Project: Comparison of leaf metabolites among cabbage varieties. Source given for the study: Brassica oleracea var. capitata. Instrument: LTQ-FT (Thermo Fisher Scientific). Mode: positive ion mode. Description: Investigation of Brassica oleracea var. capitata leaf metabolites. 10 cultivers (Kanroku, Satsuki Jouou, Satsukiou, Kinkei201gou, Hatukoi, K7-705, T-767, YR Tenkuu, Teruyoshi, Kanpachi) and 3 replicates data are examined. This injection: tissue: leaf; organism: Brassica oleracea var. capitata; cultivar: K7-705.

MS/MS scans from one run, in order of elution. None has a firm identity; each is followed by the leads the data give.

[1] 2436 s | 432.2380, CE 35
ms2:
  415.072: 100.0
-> Tentative composition C24H34NO6+. This scan alone may not settle the call. Some main peaks are unassigned, so the spectrum may be mixed.

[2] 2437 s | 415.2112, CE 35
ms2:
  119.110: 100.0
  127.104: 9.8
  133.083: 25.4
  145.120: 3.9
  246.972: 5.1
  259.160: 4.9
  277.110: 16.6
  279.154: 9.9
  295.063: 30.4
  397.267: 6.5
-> Tentative composition C24H31O6+. Another ion of the same compound would help confirm this. Some main peaks are unassigned, so the spectrum may be mixed.

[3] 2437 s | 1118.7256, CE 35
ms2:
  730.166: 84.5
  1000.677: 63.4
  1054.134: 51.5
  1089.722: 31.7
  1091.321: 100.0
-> Tentative composition C60H96N9O11+. Another ion of the same compound would help confirm this. Some main peaks are unassigned, so the spectrum may be mixed.

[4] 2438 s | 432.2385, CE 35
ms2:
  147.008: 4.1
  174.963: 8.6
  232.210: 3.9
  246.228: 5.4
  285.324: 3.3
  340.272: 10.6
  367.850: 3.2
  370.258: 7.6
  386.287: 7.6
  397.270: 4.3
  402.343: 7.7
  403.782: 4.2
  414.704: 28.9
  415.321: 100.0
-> Tentative composition C24H34NO6+. This scan alone may not settle the call. Some main peaks are unassigned, so the spectrum may be mixed.

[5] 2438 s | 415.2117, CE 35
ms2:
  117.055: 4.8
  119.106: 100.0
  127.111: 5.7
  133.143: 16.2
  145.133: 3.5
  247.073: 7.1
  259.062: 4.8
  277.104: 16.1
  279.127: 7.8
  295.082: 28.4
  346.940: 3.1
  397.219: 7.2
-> Tentative composition C24H31O6+. Another ion of the same compound would help confirm this. Estimated probability 0.72.

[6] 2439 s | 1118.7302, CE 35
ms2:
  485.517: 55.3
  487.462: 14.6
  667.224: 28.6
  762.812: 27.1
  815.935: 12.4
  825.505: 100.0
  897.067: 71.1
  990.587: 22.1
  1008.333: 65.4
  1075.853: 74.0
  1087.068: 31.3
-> Tentative composition C60H96N9O11+. Another ion of the same compound would help confirm this. Some main peaks are unassigned, so the spectrum may be mixed.

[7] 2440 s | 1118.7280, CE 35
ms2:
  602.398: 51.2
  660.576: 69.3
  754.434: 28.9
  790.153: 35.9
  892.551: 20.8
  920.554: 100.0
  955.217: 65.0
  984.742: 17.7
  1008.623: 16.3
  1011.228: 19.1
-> Tentatively Aureobasidin A, CCC(C)C1NC(=O)C2CCCN2C(=O)C(Cc2ccccc2)N(C)C(=O)C(Cc2ccccc2)NC(=O)C(C(C)C)N(C)C(=O)C(C(C)CC)OC(=O)C(C(C)(C)O)N(C)C(=O)C(CC(C)C)NC(=O)C(C(C)C)N(C)C1=O or a related isomer (C60H92N8O11, [M+NH4]+). Another ion of the same compound would help confirm this. Estimated probability 0.51.

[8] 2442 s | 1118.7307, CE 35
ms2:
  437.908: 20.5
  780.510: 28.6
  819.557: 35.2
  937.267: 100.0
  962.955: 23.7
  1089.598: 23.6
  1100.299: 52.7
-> Tentative composition C60H96N9O11+. Another ion of the same compound would help confirm this. Some main peaks are unassigned, so the spectrum may be mixed.
